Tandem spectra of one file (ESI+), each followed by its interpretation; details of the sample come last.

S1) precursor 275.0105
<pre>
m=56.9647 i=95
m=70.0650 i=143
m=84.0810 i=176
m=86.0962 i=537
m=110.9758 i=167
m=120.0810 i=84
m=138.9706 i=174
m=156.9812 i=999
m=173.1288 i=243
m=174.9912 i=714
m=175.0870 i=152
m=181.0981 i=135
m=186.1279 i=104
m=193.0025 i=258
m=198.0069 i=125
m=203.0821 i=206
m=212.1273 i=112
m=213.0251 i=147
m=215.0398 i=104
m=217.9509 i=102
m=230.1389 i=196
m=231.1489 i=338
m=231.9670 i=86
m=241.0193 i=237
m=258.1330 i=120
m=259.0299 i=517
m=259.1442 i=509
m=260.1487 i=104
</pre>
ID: Neutral losses: H2S to 241.0193. Small ions: 70.0650 C4H8N+. No formula scored well. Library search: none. It comes off at 7.9 min.

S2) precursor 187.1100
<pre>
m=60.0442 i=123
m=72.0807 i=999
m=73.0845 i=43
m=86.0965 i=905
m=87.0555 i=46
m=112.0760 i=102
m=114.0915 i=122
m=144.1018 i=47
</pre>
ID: C8H15N2O3+; most likely C8H14N2O3 as [M+H]+. No structure assigned. Class: Carboxylic acids and derivatives. It comes off at 8.0 min.
Annotated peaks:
- m/z 60.0442 C2H6NO+ loss of C6H9NO2
- m/z 72.0807 C4H10N+ loss of C4H5NO3
- m/z 86.0965 C5H12N+ loss of C3H3NO3
- m/z 87.0555 C3H7N2O+ loss of C5H8O2
- m/z 112.0760 C6H10NO+ loss of C2H5NO2
- m/z 114.0915 C6H12NO+ loss of C2H3NO2
- m/z 144.1018 C7H14NO2+ loss of HNCO
Chance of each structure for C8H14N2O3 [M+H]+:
- 3-(hydroxymethyl)-6-propan-2-ylpiperazine-2,5-dione, CC(C)C1NC(=O)C(CO)NC1=O 0.19
- something else 0.81

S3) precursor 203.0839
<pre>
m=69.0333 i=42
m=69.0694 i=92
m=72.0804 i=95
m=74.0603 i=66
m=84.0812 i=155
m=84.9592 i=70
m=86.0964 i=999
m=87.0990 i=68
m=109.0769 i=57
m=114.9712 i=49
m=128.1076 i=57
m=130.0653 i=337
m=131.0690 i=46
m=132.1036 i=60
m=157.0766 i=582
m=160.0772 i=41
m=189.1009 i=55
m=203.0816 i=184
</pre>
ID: C11H11N2O2+; most likely C11H10N2O2 as [M+H]+. No structure assigned. It comes off at 8.1 min.

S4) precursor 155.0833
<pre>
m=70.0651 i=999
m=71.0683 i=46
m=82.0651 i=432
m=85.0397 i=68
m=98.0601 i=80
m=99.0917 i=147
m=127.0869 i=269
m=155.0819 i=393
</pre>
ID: Likely Cyclo-prolylglycine, O=C1NCC(=O)N2CCCC12 or a close isomer (C7H10N2O2, [M+H]+). Class: Carboxylic acids and derivatives. It comes off at 8.2 min.
Annotated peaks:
- m/z 70.0651 C4H8N+ loss of C3H3NO2
- m/z 82.0651 C5H8N+ loss of C2H3NO2
- m/z 85.0397 C3H5N2O+ loss of C4H6O
- m/z 98.0601 C5H8NO+ loss of C2H3NO
- m/z 99.0917 C5H11N2+ loss of C2O2
- m/z 127.0869 C6H11N2O+ loss of CO
- m/z 155.0819 C7H11N2O2+ precursor
Chance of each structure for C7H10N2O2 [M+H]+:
- Cyclo-prolylglycine, O=C1NCC(=O)N2CCCC12 0.39
- something else 0.61

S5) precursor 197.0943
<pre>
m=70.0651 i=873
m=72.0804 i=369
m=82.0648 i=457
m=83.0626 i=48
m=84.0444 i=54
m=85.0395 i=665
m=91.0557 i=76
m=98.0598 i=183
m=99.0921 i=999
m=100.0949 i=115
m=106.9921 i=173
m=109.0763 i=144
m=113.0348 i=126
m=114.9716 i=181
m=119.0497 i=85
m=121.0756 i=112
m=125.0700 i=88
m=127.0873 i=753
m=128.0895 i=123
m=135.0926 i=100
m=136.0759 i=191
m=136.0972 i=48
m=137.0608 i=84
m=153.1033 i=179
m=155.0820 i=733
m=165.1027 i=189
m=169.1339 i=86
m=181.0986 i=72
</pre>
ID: Tentative composition C9H13N2O3+. It comes off at 8.2 min.
Annotated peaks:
- m/z 70.0651 C4H8N+ loss of C5H5NO3
- m/z 72.0804 C4H10N+ loss of C5H3NO3
- m/z 82.0648 C5H8N+ loss of C4H5NO3
- m/z 84.0444 C4H6NO+ loss of C5H7NO2
- m/z 85.0395 C3H5N2O+ loss of C6H8O2
- m/z 98.0598 C5H8NO+ loss of C4H5NO2
- m/z 99.0921 C5H11N2+ loss of C4H2O3
- m/z 109.0763 C6H9N2+ loss of C3H4O3
- m/z 113.0348 C4H5N2O2+ loss of C5H8O
- m/z 119.0497 C8H7O+ loss of CH6N2O2
- m/z 121.0756 C7H9N2+ loss of C2H4O3
- m/z 127.0873 C6H11N2O+ loss of C3H2O2
- m/z 135.0926 C8H11N2+ loss of CH2O3
- m/z 136.0759 C8H10NO+ loss of CH3NO2
- m/z 137.0608 C8H9O2+ loss of CH4N2O
- m/z 153.1033 C8H13N2O+ loss of CO2
- m/z 155.0820 C7H11N2O2+ loss of C2H2O

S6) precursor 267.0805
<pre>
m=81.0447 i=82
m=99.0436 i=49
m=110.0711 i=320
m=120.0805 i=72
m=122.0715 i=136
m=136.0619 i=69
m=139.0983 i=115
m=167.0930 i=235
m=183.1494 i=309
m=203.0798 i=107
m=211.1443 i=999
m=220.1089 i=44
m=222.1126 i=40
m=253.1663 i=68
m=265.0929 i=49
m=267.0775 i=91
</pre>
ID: Tentative composition C10H16N2NaO3S+. Another ion of the same compound would help confirm this. Much of the strong signal is not assigned to this ion. It comes off at 8.3 min.

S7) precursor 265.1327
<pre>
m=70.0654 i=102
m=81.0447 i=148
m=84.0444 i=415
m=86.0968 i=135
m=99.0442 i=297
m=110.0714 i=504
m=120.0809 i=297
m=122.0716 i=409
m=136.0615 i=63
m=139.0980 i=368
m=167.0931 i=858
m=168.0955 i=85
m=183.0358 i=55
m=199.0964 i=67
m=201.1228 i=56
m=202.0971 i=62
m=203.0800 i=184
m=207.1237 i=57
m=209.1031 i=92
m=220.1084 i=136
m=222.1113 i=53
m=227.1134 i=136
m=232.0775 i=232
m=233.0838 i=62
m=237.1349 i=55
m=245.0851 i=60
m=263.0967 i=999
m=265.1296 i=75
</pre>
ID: Neutral losses: CH3NO to 220.1084. Small ions: 120.0809 C8H10N+, 99.0442 C5H7O2+, 86.0968 C5H12N+, 84.0444 C4H6NO+, 81.0447 C4H5N2+, 70.0654 C4H8N+. Commonly read as 120.0809 (phenylalanine immonium), 84.0444 (glutamate or glutamine fragment), though other structures fit. No formula scored well. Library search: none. It comes off at 8.3 min.

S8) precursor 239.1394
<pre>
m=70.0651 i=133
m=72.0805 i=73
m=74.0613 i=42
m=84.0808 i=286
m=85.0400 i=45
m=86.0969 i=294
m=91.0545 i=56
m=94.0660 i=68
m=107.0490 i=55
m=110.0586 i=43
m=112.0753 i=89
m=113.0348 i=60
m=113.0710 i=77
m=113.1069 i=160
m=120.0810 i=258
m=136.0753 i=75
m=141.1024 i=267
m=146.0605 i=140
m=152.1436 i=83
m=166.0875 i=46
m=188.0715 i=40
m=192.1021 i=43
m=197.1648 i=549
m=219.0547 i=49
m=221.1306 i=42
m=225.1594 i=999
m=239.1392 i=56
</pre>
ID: Tentative composition C10H20N2NaO3+. This spectrum alone may not be enough to confirm it. Much of the strong signal is not assigned to this ion. It comes off at 8.4 min.

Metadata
Acquired on: maXis
Preparation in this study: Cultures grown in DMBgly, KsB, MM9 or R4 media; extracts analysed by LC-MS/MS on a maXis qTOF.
Medium: MM9
Run type: medium control
Project: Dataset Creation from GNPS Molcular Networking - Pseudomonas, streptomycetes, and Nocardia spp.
